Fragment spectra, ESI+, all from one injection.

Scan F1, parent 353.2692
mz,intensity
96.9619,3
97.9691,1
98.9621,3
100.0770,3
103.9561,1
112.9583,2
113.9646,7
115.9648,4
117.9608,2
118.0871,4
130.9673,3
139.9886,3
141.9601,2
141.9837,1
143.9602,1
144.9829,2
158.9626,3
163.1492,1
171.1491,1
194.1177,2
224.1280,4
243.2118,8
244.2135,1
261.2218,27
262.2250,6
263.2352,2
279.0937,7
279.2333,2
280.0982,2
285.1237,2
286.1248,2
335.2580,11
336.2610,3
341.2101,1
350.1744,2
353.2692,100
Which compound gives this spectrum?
A weak lead: MG 18:3, C21H36O4, [M+H]+.

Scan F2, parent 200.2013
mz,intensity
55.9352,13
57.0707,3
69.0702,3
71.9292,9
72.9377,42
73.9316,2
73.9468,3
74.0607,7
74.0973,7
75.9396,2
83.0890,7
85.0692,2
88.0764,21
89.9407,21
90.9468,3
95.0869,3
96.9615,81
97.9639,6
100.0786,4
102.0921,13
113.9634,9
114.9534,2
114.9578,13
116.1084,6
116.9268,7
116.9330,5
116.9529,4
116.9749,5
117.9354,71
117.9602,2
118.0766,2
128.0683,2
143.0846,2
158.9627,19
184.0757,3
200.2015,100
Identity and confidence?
Ion formula probably C12H26NO+. This spectrum alone may not be enough to confirm it. Much of the strong signal is not assigned to this ion.

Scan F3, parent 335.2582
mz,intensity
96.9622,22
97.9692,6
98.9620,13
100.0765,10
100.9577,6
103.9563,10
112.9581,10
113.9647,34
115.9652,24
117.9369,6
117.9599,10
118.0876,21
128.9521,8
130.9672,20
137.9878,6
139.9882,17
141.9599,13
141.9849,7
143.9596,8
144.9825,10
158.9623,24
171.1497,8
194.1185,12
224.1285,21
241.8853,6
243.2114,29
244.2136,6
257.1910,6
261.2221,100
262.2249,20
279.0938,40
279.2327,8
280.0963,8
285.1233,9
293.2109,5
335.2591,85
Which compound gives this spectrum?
Ion C21H35O3+, likely [M+H]+ of C21H34O3; structure open. Much of the strong signal is not assigned to this ion.

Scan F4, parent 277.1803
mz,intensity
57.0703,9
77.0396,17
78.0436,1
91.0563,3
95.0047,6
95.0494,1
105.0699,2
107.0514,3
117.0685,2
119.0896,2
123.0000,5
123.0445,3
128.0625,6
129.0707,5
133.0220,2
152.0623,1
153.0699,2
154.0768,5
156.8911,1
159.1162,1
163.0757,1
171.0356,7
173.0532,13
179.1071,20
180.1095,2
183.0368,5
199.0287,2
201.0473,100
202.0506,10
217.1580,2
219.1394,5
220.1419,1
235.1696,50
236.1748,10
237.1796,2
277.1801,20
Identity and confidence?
Ion C17H25O3+, likely [M+H]+ of C17H24O3; structure open. Much of the strong signal is not assigned to this ion.

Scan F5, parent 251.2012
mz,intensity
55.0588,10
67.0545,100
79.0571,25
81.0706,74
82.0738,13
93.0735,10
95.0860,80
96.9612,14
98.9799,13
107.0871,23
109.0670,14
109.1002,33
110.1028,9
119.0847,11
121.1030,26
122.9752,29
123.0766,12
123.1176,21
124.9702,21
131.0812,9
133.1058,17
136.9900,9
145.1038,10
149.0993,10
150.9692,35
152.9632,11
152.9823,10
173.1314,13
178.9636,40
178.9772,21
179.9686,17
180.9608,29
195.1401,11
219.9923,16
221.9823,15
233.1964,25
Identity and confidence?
Ion formula C16H27O2+; adduct and structure open.

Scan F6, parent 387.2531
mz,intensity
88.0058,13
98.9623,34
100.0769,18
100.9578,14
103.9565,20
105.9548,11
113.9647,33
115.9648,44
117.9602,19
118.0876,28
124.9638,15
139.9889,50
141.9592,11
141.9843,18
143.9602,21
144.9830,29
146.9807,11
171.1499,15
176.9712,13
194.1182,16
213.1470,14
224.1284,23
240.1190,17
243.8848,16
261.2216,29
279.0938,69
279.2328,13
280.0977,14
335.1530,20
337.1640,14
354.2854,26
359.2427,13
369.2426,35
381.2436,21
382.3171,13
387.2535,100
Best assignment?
Ion formula C24H35O4+; adduct and structure open. A better scan would help confirm this. Much of the strong signal is not assigned to this ion.

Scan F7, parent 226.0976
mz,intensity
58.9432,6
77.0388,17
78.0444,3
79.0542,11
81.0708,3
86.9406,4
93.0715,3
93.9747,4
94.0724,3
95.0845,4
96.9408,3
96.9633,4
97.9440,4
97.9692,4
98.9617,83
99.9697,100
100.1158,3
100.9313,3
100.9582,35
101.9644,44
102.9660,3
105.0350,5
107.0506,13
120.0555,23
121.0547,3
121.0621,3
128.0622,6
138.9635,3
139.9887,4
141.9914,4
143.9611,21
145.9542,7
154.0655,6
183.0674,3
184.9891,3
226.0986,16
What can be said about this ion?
Ion formula C13H12N3O+; adduct and structure open. Much of the strong signal is not assigned to this ion.

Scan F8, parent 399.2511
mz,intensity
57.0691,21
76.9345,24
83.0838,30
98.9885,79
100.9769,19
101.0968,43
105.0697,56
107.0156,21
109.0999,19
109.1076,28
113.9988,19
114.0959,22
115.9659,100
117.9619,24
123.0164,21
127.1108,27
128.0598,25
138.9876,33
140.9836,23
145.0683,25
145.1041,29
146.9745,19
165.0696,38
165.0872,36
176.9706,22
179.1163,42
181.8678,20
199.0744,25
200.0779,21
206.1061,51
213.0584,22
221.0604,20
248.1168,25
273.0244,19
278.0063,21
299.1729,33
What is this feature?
Tentatively Tri(butoxyethyl)phosphate, CCCCOCCOP(=O)(OCCOCCCC)OCCOCCCC (C18H39O7P, [M+H]+). Much of the strong signal is not assigned to this ion.

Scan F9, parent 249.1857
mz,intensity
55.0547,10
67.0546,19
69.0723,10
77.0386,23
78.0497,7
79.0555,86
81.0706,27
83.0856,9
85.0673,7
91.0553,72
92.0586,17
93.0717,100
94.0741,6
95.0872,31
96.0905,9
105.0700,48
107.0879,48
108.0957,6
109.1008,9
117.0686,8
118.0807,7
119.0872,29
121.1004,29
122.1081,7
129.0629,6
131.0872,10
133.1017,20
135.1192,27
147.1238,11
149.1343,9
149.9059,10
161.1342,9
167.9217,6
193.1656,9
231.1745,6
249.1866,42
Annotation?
Ion formula C16H25O2+; adduct and structure open.
Fragment ions: 249.1866 C16H25O2+ precursor | 231.1745 C16H23O+ loss of H2O | 161.1342 C12H17+ loss of C4H8O2 | 149.1343 C11H17+ | 133.1017 C10H13+ | 131.0872 C10H11+ | 119.0872 C9H11+ | 109.1008 C8H13+ | 105.0700 C8H9+ | 95.0872 C7H11+ | 91.0553 C7H7+ | 83.0856 C6H11+ | 81.0706 C6H9+ | 79.0555 C6H7+ | 77.0386 C6H5+ | 67.0546 C5H7+ | 55.0547 C4H7+

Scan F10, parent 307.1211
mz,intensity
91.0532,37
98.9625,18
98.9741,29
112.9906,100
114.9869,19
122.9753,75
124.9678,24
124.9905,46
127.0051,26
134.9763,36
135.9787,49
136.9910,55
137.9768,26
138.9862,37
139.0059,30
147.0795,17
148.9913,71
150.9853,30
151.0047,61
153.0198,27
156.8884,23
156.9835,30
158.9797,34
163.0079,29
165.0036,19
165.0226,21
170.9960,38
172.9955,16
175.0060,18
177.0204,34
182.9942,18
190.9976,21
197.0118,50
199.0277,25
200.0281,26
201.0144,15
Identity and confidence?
Formula candidates: C13H23O6S+, score 0.26. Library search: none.

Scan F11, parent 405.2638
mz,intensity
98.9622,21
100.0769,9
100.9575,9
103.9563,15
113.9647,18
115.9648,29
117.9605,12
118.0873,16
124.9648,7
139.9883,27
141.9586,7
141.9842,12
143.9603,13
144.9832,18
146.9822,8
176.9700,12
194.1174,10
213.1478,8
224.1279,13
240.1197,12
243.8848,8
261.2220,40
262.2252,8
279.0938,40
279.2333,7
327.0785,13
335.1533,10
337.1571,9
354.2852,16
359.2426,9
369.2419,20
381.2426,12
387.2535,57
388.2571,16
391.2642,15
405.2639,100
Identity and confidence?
Ion formula probably C24H37O5+. Much of the strong signal is not assigned to this ion.

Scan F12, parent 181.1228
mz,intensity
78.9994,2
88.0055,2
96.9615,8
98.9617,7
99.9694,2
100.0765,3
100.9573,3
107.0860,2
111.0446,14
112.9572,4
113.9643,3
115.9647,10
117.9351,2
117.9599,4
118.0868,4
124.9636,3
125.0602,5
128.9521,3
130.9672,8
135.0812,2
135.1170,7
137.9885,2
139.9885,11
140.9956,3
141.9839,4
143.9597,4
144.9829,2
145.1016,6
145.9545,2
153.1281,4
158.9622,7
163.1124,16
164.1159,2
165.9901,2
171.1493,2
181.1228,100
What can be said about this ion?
Tentatively Dihydroactinidiolide, CC1(C)CCCC2(C)OC(=O)C=C12 (C11H16O2, [M+H]+).

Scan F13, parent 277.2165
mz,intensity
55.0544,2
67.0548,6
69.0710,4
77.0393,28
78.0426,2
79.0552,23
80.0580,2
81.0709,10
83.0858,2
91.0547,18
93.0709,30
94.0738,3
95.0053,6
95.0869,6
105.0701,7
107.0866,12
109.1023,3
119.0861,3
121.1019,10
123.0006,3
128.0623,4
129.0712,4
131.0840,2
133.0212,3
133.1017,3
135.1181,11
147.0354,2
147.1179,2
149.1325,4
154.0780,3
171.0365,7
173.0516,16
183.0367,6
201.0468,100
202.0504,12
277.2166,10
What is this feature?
Ion formula C18H29O2+; adduct and structure open.
Fragment ions: 277.2166 C18H29O2+ precursor | 135.1181 C10H15+ | 121.1019 C9H13+ | 107.0866 C8H11+ | 105.0701 C8H9+ | 95.0869 C7H11+ | 93.0709 C7H9+ | 91.0547 C7H7+ | 81.0709 C6H9+ | 79.0552 C6H7+ | 77.0393 C6H5+ | 69.0710 C5H9+ | 67.0548 C5H7+

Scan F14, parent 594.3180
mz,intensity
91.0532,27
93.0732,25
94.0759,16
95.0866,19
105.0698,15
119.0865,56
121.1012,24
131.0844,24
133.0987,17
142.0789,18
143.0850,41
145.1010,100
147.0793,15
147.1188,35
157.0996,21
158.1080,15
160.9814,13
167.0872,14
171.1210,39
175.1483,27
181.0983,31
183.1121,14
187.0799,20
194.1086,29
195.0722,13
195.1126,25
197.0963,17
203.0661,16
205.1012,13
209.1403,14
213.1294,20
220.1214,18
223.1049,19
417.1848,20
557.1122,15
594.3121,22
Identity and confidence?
Small ions: 147.1188 C11H15+, 119.0865 C9H11+, 95.0866 C7H11+. Formula: undetermined. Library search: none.

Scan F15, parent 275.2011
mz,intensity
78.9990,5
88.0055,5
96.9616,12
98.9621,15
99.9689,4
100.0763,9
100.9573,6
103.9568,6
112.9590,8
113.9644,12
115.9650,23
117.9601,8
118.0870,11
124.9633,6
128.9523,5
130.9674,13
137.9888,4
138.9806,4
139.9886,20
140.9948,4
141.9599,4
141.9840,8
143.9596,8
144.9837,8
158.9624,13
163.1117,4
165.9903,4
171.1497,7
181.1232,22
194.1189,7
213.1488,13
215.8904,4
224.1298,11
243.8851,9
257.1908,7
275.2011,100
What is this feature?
Ion formula probably C18H27O2+. Much of the strong signal is not assigned to this ion.

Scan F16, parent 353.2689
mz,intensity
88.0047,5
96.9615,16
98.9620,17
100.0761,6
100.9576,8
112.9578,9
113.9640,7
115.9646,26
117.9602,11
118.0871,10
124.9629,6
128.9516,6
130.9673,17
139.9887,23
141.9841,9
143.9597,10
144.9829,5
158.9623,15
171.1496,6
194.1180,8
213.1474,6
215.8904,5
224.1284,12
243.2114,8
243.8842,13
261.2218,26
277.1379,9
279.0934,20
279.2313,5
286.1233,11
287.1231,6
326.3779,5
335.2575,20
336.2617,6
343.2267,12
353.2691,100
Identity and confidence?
Ion formula probably C21H37O4+. Much of the strong signal is not assigned to this ion.
